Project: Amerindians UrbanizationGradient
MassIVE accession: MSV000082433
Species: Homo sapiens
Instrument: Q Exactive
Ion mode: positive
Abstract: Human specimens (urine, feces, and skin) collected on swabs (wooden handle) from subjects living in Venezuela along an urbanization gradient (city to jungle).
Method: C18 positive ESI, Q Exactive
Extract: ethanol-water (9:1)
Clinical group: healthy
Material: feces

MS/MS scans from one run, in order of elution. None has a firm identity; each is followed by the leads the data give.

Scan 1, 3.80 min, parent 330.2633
67.0546 <45.6> [C5H7+]
81.0701 <56.4> [C6H9+]
93.0700 <45.7> [C7H9+]
95.0856 <85.9> [C7H11+]
107.0855 <82.2> [C8H11+]
109.1013 <77.2> [C8H13+]
121.1012 <51.1>
125.0962 <40.5> [C8H13O+]
127.1117 <100.0> [C8H15O+]
133.1013 <46.0>
155.1067 <97.0> [C9H15O2+]
173.1172 <75.2> [C9H17O3+]
173.1326 <75.4> [C13H17+]
191.1431 <63.7>
209.1537 <95.0>
259.2054 <36.0> [C18H27O+]
277.2157 <96.4> [C18H29O2+]
295.2254 <69.4> [C18H31O3+]
Call: C18H36NO4+; most likely C18H32O4 as [M+NH4]+. No structure assigned. (p = 0.76)

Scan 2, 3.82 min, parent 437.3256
81.0700 <29.3> [C6H9+]
93.0700 <24.7> [C7H9+]
95.0855 <100.0> [C7H11+]
107.0855 <33.9> [C8H11+]
109.1012 <28.4> [C8H13+]
113.0961 <49.2> [C7H13O+]
119.0855 <26.2> [C9H11+]
145.1012 <29.0> [C11H13+]
147.1168 <26.3> [C11H15+]
159.1170 <24.9> [C12H15+]
213.1638 <59.4> [C16H21+]
231.1745 <27.0> [C16H23O+]
239.1795 <28.4> [C18H23+]
314.1984 <25.2>
347.2737 <34.7> [C26H35+]
365.2842 <95.8> [C26H37O+]
383.2947 <88.5> [C26H39O2+]
401.3055 <61.5> [C26H41O3+]
Call: C26H45O5+; most likely C26H44O5 as [M+H]+. No structure assigned. (p = 0.77)

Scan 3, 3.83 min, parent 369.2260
55.0547 <25.1> [C4H7+]
67.0546 <30.7> [C5H7+]
69.0702 <21.0> [C5H9+]
81.0700 <36.8> [C6H9+]
83.0856 <25.9> [C6H11+]
93.0699 <26.0> [C7H9+]
95.0855 <31.4> [C7H11+]
97.1012 <64.6> [C7H13+]
107.0855 <41.3> [C8H11+]
109.1011 <26.6> [C8H13+]
121.1012 <20.2>
125.0961 <96.7> [C8H13O+]
133.1011 <18.6>
147.1168 <18.5> [C11H15+]
153.0909 <27.7> [C9H13O2+]
189.1120 <67.2> [C9H17O4+]
351.2985 <20.4>
369.2274 <100.0> [C20H33O6+ (precursor)]
Call: C20H33O6+; most likely C20H32O6 as [M+H]+. No structure assigned. (p = 0.73)

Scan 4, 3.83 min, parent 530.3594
81.0701 <3.3>
93.0699 <2.8>
95.0855 <3.2>
99.0441 <3.2>
107.0855 <4.0>
109.1011 <2.8>
110.0713 <59.9> [C5H8N3+]
125.0960 <5.3> [C8H13O+]
133.1011 <2.8>
143.1065 <4.0> [C8H15O2+]
156.0768 <100.0> [C6H10N3O2+]
236.1493 <3.0>
321.2571 <3.7>
448.3315 <2.8>
494.3378 <13.1> [C30H44N3O3+]
512.3479 <25.6> [C30H46N3O4+]
513.3544 <3.0>
530.3589 <47.9> [C30H48N3O5+ (precursor)]
Call: [M+H]+ of C30H47N3O5; probably His-CDCA, CC(CCC(=O)NC(Cc1cnc[nH]1)C(=O)O)C1CCC2C3C(O)CC4CC(O)CCC4(C)C3CCC12C or a near isomer. Class: Steroids and steroid derivatives. (p = 0.79)

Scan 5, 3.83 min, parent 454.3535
81.0701 <22.0> [C6H9+]
95.0856 <39.7> [C7H11+]
107.0855 <19.5> [C8H11+]
109.1012 <18.7> [C8H13+]
143.0856 <18.1> [C11H11+]
145.1011 <31.9> [C11H13+]
159.1168 <18.4> [C12H15+]
169.1012 <25.0> [C13H13+]
187.1481 <18.1> [C14H19+]
239.1794 <27.9> [C18H23+]
251.1794 <61.8>
257.1901 <18.9>
283.2052 <36.7>
347.2736 <42.2>
365.2841 <100.0> [C26H37O+]
383.2947 <83.0> [C26H39O2+]
401.3056 <51.6> [C26H41O3+]
419.3156 <23.3> [C26H43O4+]
Call: C26H48NO5+; most likely C26H44O5 as [M+NH4]+. No structure assigned. (p = 0.89)

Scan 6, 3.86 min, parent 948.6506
76.0396 <10.3> [C2H6NO2+]
158.0812 <9.8> [C7H12NO3+]
199.1481 <3.9>
209.1326 <11.2> [C16H17+]
213.1638 <6.9> [C16H21+]
227.1433 <10.2> [C16H19O+]
227.1787 <4.5> [C17H23+]
319.2417 <21.8> [C24H31+]
337.2523 <45.6> [C24H33O+]
338.2558 <4.5>
412.2848 <100.0> [C26H38NO3+]
413.2881 <11.6>
430.2951 <55.3> [C26H40NO4+]
431.2986 <6.3>
448.3056 <28.9> [C26H42NO5+]
449.3089 <3.6>
466.3163 <47.9> [C26H44NO6+]
467.3199 <5.6>
Call: [2M+NH4]+ of C26H43NO6; probably glycocholic acid, CC(CCC(=O)NCC(=O)O)C1CCC2C3C(O)CC4CC(O)CCC4(C)C3CC(O)C12C or a near isomer. Class: Steroids and steroid derivatives. This ion alone may not settle the call. (p = 0.89)

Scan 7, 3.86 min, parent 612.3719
76.0395 <17.2> [C2H6NO2+]
108.0807 <15.0> [C7H10N+]
150.0914 <35.2> [C9H12NO+]
158.0811 <10.8> [C7H12NO3+]
161.1325 <6.7> [C12H17+]
168.1019 <100.0> [C9H14NO2+]
169.1054 <14.6>
175.1481 <7.9> [C13H19+]
201.1637 <10.1> [C15H21+]
215.1796 <7.9> [C16H23+]
275.1750 <17.5>
293.1854 <50.6>
294.1884 <14.4>
321.2573 <12.4> [C24H33+]
339.2683 <16.0> [C24H35O+]
414.3002 <76.8> [C26H40NO3+]
415.3033 <7.8>
432.3104 <7.8> [C26H42NO4+]
Call: C32H54NO10+; most likely C32H53NO10 as [M+H]+. No structure assigned. (p = 0.89).
Structure candidates for C32H53NO10 [M+H]+, most likely first: 0.28 CC(CCC(=O)NCC(=O)O)C1CCC2C3CCC4CC(OC5OC(CO)C(O)C(O)C5O)CCC4(C)C3CC(O)C12C | 0.03 CC(CCC(=O)NCC(=O)O)C1CCC2C3CCC4CC(O)CCC4(C)C3CC(OC3OC(CO)C(O)C(O)C3O)C12C (in silico) | 0.69 something else

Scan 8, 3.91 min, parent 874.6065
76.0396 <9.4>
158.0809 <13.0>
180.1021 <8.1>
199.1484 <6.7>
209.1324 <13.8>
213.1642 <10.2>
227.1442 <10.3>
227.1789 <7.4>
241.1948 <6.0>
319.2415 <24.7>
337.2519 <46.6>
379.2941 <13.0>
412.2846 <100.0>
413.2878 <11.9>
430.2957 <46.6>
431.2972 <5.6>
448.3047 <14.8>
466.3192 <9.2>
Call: Fragments with one fitting formula: 76.0396 C2H6NO2+.

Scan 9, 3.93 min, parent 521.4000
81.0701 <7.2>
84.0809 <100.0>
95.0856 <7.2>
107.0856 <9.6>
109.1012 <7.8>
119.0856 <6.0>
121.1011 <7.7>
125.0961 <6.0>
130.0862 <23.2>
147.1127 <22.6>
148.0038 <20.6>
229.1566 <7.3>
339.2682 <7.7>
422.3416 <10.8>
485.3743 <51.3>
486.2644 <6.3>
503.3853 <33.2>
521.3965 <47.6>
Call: Fragments with one fitting formula: 147.1127 C6H15N2O2+, 119.0856 C9H11+, 109.1012 C8H13+, 107.0856 C8H11+, 95.0856 C7H11+, 84.0809 C5H10N+, 81.0701 C6H9+. Often a marker: 84.0809 (lysine or pipecolate immonium); isomers are possible.

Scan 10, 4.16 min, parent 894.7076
95.0855 <6.1> [C7H11+]
111.0806 <6.9> [C7H11O+]
129.0910 <23.9> [C7H13O2+]
145.1012 <9.4> [C11H13+]
215.1794 <5.6> [C16H23+]
227.1796 <6.4> [C17H23+]
253.1945 <7.8> [C19H25+]
309.2570 <17.1> [C23H33+]
323.2734 <8.1> [C24H35+]
349.2892 <12.9> [C26H37+]
355.2634 <8.9> [C24H35O2+]
367.2997 <18.1> [C26H39O+]
385.3102 <100.0> [C26H41O2+]
386.3133 <10.0>
403.3206 <60.3> [C26H43O3+]
421.3311 <5.7> [C26H45O4+]
430.2965 <5.8> [C26H40NO4+]
448.3054 <27.1> [C26H42NO5+]
Call: Ion formula probably C52H96NO10+. This ion alone may not settle the call. (p = 0.67)

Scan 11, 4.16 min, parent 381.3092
69.0702 <18.3> [C5H9+]
70.0654 <36.1> [C4H8N+]
72.0811 <100.0> [C4H10N+]
81.0701 <29.4> [C6H9+]
93.0700 <31.1> [C7H9+]
95.0855 <32.1> [C7H11+]
105.0700 <17.7> [C8H9+]
107.0856 <26.0> [C8H11+]
109.1012 <17.6> [C8H13+]
119.0855 <18.0> [C9H11+]
121.1012 <20.3>
133.1012 <22.0>
191.1066 <52.5> [C12H15O2+]
257.1900 <17.7>
289.1790 <29.5>
346.2744 <45.3> [C22H36NO2+]
363.3006 <80.4> [C22H39N2O2+]
381.3112 <80.2> [C22H41N2O3+ (precursor)]
Call: Ion formula probably C22H41N2O3+. (p = 0.69)

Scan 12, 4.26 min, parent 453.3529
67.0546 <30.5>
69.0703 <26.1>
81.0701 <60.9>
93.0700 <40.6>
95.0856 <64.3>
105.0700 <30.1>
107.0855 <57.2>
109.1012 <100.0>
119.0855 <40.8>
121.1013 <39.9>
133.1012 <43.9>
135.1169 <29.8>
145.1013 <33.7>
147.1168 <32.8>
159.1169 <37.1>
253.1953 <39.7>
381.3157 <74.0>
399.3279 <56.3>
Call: Fragments with one fitting formula: 159.1169 C12H15+, 147.1168 C11H15+, 145.1013 C11H13+, 119.0855 C9H11+, 109.1012 C8H13+, 107.0855 C8H11+, 105.0700 C8H9+, 95.0856 C7H11+, 93.0700 C7H9+, 81.0701 C6H9+, 69.0703 C5H9+, 67.0546 C5H7+.

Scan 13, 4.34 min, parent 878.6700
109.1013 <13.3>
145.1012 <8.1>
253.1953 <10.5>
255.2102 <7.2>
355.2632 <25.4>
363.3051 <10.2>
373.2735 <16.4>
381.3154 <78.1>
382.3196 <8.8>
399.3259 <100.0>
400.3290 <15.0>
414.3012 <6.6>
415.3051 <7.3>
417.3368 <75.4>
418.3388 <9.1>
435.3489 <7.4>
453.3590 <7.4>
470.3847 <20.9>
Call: Fragments with one fitting formula: 145.1012 C11H13+, 109.1013 C8H13+.

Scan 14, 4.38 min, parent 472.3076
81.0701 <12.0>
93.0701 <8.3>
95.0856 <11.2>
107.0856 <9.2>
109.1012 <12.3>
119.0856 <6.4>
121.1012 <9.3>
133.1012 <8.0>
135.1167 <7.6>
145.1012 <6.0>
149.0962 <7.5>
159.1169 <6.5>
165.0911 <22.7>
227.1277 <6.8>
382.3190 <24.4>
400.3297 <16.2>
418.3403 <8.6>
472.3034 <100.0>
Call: Fragments with one fitting formula: 159.1169 C12H15+, 145.1012 C11H13+, 119.0856 C9H11+, 109.1012 C8H13+, 107.0856 C8H11+, 95.0856 C7H11+, 93.0701 C7H9+, 81.0701 C6H9+.

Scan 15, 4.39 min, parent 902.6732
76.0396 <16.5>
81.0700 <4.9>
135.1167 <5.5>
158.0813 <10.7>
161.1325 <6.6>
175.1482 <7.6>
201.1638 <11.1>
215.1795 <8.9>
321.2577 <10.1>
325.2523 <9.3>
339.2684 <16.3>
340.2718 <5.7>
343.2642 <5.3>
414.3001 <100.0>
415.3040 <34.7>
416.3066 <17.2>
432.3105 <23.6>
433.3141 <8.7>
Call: Fragments with one fitting formula: 161.1325 C12H17+, 76.0396 C2H6NO2+.

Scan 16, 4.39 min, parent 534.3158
60.0813 <5.1> [C3H10N+]
81.0701 <2.5>
86.0965 <17.3> [C5H12N+]
93.0699 <2.1>
95.0856 <2.7>
104.1070 <73.1> [C5H14NO+]
107.0856 <3.0>
109.1012 <2.2>
121.1013 <2.4>
124.9999 <5.3> [C2H6O4P+]
184.0734 <100.0> [C5H15NO4P+]
365.3205 <2.3>
383.3308 <7.8>
401.3410 <6.9>
463.2875 <5.5>
516.3080 <2.6>
534.3181 <13.3> [C26H49NO8P+ (precursor)]
Call: Likely the lipid PC 18:2 (C26H48NO8P, [M+H]+). (p = 0.86)

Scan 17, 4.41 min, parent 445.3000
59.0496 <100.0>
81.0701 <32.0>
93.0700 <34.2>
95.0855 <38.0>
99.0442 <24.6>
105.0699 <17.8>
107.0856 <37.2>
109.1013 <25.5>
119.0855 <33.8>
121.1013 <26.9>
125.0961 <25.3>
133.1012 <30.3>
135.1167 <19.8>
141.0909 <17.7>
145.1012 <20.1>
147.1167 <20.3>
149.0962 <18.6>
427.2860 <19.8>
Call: Fragments with one fitting formula: 147.1167 C11H15+, 145.1012 C11H13+, 119.0855 C9H11+, 109.1013 C8H13+, 107.0856 C8H11+, 105.0699 C8H9+, 95.0855 C7H11+, 93.0700 C7H9+, 81.0701 C6H9+, 59.0496 C3H7O+. Ranked ion formulas (unconfirmed): C24H45O5S+ (100% of fragment height).

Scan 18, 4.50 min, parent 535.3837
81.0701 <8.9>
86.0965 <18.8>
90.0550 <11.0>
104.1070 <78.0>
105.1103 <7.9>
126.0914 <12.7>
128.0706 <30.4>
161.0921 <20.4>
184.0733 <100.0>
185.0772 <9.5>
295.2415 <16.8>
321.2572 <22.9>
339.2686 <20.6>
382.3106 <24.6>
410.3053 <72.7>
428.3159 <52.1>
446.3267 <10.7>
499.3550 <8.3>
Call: Fragments with one fitting formula: 161.0921 C6H13N2O3+, 104.1070 C5H14NO+, 90.0550 C3H8NO2+, 86.0965 C5H12N+, 81.0701 C6H9+. Often a marker: 104.1070 (choline); isomers are possible.

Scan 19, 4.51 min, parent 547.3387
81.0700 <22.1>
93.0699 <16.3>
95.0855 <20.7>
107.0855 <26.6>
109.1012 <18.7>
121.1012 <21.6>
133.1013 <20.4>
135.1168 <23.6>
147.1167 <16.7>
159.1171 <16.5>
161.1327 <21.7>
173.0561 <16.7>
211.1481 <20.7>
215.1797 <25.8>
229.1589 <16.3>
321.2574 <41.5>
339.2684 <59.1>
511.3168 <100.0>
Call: Neutral losses: 2 H2O to 511.3168. Fragments with one fitting formula: 161.1327 C12H17+, 159.1171 C12H15+, 147.1167 C11H15+, 109.1012 C8H13+, 107.0855 C8H11+, 95.0855 C7H11+, 93.0699 C7H9+, 81.0700 C6H9+. Ranked ion formulas (unconfirmed): C30H47N2O7+ (100% of fragment height).

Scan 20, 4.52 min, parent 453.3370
81.0700 <58.2> [C6H9+]
93.0699 <39.9> [C7H9+]
95.0855 <67.7> [C7H11+]
105.0699 <32.1> [C8H9+]
107.0855 <47.2> [C8H11+]
109.1011 <53.0> [C8H13+]
119.0856 <35.0> [C9H11+]
121.1011 <45.6>
133.1010 <45.0>
135.1167 <36.1>
145.1011 <37.9> [C11H13+]
147.1168 <38.2> [C11H15+]
159.1169 <36.9> [C12H15+]
165.0909 <38.8> [C10H13O2+]
189.1640 <45.9> [C14H21+]
201.1638 <43.5> [C15H21+]
205.1588 <56.1> [C14H21O+]
413.2664 <100.0>
Call: Ion formula C30H45O3+; adduct and structure open. (p = 1.00)

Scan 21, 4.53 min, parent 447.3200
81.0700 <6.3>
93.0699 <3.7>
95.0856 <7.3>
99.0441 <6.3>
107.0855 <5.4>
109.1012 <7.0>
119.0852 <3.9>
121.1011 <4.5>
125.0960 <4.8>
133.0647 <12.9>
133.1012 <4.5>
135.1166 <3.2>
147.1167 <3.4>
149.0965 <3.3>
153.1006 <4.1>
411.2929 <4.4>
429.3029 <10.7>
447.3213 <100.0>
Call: Fragments with one fitting formula: 149.0965 C10H13O+, 147.1167 C11H15+, 119.0852 C9H11+, 109.1012 C8H13+, 107.0855 C8H11+, 95.0856 C7H11+, 93.0699 C7H9+, 81.0700 C6H9+.

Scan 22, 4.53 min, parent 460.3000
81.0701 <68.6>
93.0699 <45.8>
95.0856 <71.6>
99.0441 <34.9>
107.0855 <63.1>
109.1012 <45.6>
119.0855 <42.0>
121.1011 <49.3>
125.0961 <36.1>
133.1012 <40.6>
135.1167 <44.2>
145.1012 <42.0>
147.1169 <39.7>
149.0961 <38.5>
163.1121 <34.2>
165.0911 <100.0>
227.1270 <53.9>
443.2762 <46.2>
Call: Ranked ion formulas (unconfirmed): C22H42N3O7+ (100% of fragment height). If C22H42N3O7+: fragments: 443.2762 C22H39N2O7+, 227.1270 C12H19O4+, 165.0911 C10H13O2+, 163.1121 C11H15O+, 149.0961 C10H13O+, 147.1169 C11H15+, 145.1012 C11H13+, 125.0961 C8H13O+, 119.0855 C9H11+, 109.1012 C8H13+, 107.0855 C8H11+, 99.0441 C5H7O2+, 95.0856 C7H11+, 93.0699 C7H9+, 81.0701 C6H9+.

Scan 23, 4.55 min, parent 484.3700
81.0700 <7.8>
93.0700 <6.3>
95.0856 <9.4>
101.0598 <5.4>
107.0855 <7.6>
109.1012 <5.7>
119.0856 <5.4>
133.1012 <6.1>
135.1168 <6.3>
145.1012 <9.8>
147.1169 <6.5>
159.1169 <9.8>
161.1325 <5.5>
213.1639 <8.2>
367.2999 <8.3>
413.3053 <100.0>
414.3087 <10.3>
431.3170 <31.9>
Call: Fragments with one fitting formula: 161.1325 C12H17+, 159.1169 C12H15+, 147.1169 C11H15+, 145.1012 C11H13+, 119.0856 C9H11+, 109.1012 C8H13+, 107.0855 C8H11+, 95.0856 C7H11+, 93.0700 C7H9+, 81.0700 C6H9+.

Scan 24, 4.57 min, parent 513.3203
67.0546 <4.9> [C5H7+]
69.0702 <4.9> [C5H9+]
81.0701 <10.8> [C6H9+]
93.0700 <6.7> [C7H9+]
95.0857 <9.4> [C7H11+]
99.0442 <4.4> [C5H7O2+]
99.0804 <5.2> [C6H11O+]
105.0700 <4.4> [C8H9+]
107.0856 <8.0> [C8H11+]
109.1012 <6.4> [C8H13+]
119.0856 <5.8> [C9H11+]
121.1013 <6.2>
125.0961 <5.6> [C8H13O+]
133.1012 <5.7>
145.1011 <4.4> [C11H13+]
147.1170 <4.6> [C11H15+]
327.1932 <11.4> [C19H28NaO3+]
513.3197 <100.0> [C29H46NaO6+ (precursor)]
Call: Ion formula probably C29H46NaO6+. This ion alone may not settle the call. (p = 0.75)

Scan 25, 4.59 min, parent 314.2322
69.0703 <59.2> [C5H9+]
81.0701 <38.8> [C6H9+]
93.0700 <39.3> [C7H9+]
95.0856 <58.9> [C7H11+]
107.0855 <32.1> [C8H11+]
109.1012 <36.0> [C8H13+]
111.1169 <47.4> [C8H15+]
121.1012 <43.0>
125.0598 <100.0> [C7H9O2+]
133.1012 <19.2>
135.1168 <34.8>
139.1118 <28.4> [C9H15O+]
149.1326 <32.7> [C11H17+]
165.0911 <44.5> [C10H13O2+]
183.1017 <57.2> [C10H15O3+]
195.1016 <49.1>
261.1848 <33.9> [C17H25O2+]
279.1953 <88.2> [C17H27O3+]
Call: Ion formula probably C17H32NO4+. (p = 0.71)
